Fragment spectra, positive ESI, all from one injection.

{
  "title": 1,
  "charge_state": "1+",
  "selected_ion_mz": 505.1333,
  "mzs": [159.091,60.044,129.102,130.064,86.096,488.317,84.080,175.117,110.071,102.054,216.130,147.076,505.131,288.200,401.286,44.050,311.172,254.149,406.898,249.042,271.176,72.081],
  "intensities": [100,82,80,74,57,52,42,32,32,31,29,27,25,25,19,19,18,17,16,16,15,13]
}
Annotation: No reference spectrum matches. Formula: undetermined. Low-mass fragments fit 159.091 C10H11N2+, 102.054 C4H8NO2+, 86.096 C5H12N+, 84.080 C5H10N+, 72.081 C4H10N+, 60.044 C2H6NO+, 44.050 C2H6N+.

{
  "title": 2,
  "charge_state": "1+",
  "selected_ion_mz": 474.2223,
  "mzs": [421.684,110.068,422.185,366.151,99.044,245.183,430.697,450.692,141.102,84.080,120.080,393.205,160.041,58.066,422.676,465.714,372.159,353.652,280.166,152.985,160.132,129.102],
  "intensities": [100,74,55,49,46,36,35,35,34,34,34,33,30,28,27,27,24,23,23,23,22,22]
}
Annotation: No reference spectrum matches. Formula: undetermined. Low-mass fragments fit 84.080 C5H10N+, 58.066 C3H8N+.

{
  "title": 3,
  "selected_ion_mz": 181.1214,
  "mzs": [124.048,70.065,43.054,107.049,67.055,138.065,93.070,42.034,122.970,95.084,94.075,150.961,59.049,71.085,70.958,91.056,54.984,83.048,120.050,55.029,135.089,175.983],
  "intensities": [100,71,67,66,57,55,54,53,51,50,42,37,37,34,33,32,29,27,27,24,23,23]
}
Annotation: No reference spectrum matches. Formula: undetermined. Low-mass fragments fit 93.070 C7H9+, 71.085 C5H11+, 67.055 C5H7+, 59.049 C3H7O+, 43.054 C3H7+.

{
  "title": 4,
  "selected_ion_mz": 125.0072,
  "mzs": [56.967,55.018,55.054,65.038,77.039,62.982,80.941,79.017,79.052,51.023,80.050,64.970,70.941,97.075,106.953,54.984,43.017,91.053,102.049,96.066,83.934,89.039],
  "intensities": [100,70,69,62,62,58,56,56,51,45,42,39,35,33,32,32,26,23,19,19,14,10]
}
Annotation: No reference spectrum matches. Formula: undetermined. Low-mass fragments fit 77.039 C6H5+, 65.038 C5H5+, 55.018 C3H3O+, 51.023 C4H3+.

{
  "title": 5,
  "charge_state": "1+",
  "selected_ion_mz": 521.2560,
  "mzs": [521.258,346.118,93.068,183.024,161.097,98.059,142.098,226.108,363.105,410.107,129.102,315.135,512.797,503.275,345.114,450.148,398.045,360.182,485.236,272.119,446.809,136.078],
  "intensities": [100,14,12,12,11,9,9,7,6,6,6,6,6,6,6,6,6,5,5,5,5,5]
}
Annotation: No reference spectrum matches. Formula: undetermined. Precursor loses 2 H2O to 485.236.

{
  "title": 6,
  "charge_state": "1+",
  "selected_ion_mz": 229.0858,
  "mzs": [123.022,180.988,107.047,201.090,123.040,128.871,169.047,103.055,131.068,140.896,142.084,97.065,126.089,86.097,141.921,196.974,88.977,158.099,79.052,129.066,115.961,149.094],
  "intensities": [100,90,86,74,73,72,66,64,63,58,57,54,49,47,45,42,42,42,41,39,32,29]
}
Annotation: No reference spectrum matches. Formula: undetermined. Precursor loses CO to 201.090. Low-mass fragments fit 103.055 C8H7+, 86.097 C5H12N+.

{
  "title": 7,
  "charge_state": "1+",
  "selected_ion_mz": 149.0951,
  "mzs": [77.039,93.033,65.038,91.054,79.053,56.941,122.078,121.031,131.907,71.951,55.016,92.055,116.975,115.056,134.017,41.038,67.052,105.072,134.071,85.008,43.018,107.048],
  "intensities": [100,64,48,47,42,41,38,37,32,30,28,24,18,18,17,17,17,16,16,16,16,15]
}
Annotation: Best ion formula, uncertain: C10H13O+.

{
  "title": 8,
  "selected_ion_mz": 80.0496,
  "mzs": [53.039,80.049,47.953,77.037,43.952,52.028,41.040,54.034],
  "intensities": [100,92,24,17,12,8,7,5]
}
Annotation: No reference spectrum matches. Candidate ion formulas, none certain: C5H6N+ 0.66. The first would be C5H5N as [M+H]+. Assuming C5H6N+: peaks explained: 54.034 C3H4N+, 53.039 C4H5+. Precursor loses HCN to 53.039.

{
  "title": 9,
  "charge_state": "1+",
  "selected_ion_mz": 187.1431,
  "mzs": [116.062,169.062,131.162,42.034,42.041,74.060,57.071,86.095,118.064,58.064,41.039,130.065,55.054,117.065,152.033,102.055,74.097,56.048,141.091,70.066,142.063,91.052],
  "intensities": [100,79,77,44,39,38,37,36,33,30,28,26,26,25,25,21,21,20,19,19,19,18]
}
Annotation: Best ion formula, uncertain: C9H19N2O2+. This spectrum alone may not be enough to confirm it. Much of the strong signal is not assigned to this ion.

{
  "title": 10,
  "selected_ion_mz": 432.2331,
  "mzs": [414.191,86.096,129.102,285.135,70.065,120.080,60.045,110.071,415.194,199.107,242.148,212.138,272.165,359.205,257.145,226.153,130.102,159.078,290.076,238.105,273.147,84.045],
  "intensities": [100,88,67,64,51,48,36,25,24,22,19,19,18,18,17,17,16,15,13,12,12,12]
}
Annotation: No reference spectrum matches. Formula: undetermined. Low-mass fragments fit 120.080 C8H10N+, 86.096 C5H12N+, 84.045 C4H6NO+, 70.065 C4H8N+, 60.045 C2H6NO+.

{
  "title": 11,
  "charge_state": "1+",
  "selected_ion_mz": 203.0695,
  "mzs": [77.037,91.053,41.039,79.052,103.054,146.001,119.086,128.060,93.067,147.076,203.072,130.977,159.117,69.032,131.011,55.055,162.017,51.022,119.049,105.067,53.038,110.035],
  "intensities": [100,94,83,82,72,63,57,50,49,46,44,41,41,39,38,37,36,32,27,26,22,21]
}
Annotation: Best ion formula, uncertain: C12H11O3+.

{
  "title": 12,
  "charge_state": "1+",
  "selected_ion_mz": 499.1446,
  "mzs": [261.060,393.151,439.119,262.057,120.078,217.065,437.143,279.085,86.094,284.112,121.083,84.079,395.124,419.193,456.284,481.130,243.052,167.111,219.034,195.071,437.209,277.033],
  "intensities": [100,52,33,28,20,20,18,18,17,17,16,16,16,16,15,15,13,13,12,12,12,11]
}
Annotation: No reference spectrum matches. Candidate ion formulas, none certain: C24H21F2N4O6+ 0.14.

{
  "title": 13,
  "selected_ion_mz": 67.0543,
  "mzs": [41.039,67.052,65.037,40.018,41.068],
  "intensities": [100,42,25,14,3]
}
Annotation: Best ion formula, uncertain: C5H7+.
Assigned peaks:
- 41.039: C3H5+ (C2H2 lost)

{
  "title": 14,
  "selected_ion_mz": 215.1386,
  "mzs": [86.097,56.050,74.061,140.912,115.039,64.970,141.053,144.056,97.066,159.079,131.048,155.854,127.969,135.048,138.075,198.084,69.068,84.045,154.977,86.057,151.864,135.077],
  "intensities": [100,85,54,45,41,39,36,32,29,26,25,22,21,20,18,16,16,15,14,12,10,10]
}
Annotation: C10H19N2O3+; most likely C10H18N2O3 as [M+H]+. No structure assigned.

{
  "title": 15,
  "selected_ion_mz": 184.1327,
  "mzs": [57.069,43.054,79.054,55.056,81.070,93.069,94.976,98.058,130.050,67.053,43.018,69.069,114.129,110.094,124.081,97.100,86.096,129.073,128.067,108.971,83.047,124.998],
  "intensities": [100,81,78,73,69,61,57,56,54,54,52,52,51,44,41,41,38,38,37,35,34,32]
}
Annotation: C10H18NO2+; most likely C10H17NO2 as [M+H]+. No structure assigned. Much of the strong signal is not assigned to this ion.

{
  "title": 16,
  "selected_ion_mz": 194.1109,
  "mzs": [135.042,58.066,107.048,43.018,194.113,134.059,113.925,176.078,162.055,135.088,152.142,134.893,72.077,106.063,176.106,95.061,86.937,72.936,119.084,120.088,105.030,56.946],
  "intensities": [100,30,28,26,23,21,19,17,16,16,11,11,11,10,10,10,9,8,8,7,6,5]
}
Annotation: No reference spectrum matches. Formula: undetermined.

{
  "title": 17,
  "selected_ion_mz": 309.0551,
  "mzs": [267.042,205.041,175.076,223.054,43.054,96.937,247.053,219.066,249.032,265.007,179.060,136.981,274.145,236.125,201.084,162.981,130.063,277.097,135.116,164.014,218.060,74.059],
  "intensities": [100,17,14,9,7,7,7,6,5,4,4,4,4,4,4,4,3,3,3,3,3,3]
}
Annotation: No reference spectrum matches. Candidate ion formulas, none certain: C13H13N2O5S+ 0.18. Low-mass fragments fit 43.054 C3H7+.

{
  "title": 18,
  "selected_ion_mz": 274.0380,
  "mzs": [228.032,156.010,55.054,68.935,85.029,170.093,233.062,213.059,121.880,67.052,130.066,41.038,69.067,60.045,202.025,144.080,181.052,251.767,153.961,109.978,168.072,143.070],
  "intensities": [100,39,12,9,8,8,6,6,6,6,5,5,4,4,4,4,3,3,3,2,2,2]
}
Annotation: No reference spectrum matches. Candidate ion formulas, none certain: C10H12NO6S+ 0.75. The first would be C10H11NO6S as [M+H]+. Assuming C10H12NO6S+: peaks explained: 228.032 C9H10NO4S+, 156.010 C6H6NO2S+, 130.066 C9H8N+, 85.029 C4H5O2+, 55.054 C4H7+, 41.038 C3H5+. Precursor loses CH2O2 to 228.032.

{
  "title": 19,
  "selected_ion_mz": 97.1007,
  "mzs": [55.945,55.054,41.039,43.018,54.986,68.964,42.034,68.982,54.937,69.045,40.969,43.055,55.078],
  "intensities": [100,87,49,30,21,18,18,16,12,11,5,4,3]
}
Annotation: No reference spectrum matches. Formula: undetermined. Precursor loses C3H6 to 55.054, C4H8 to 41.039. Low-mass fragments fit 55.054 C4H7+, 41.039 C3H5+.

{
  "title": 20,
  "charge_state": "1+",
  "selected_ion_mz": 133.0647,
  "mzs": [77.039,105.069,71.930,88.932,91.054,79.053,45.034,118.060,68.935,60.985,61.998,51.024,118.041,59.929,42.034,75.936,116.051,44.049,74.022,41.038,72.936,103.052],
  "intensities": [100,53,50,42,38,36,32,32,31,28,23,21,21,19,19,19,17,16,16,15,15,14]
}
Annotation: C9H9O+; most likely C9H8O as [M+H]+. No structure assigned. Much of the strong signal is not assigned to this ion.

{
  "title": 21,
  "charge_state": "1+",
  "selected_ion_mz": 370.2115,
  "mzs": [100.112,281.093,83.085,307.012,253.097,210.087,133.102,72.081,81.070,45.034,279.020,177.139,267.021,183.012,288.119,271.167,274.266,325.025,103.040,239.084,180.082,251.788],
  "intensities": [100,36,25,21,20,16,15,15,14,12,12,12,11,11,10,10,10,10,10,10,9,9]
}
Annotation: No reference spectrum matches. Formula: undetermined. Low-mass fragments fit 133.102 C10H13+, 100.112 C6H14N+, 83.085 C6H11+, 81.070 C6H9+, 72.081 C4H10N+, 45.034 C2H5O+.

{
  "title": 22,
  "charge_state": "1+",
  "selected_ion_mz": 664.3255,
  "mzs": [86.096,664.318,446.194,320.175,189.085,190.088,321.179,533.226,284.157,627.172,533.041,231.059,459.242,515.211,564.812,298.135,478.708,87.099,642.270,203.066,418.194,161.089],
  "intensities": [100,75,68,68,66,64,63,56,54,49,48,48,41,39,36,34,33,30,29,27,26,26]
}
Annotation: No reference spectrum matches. Formula: undetermined. Low-mass fragments fit 86.096 C5H12N+.

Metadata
Source: Homo sapiens
MS platform: 6545 Q-TOF LC/MS
Study: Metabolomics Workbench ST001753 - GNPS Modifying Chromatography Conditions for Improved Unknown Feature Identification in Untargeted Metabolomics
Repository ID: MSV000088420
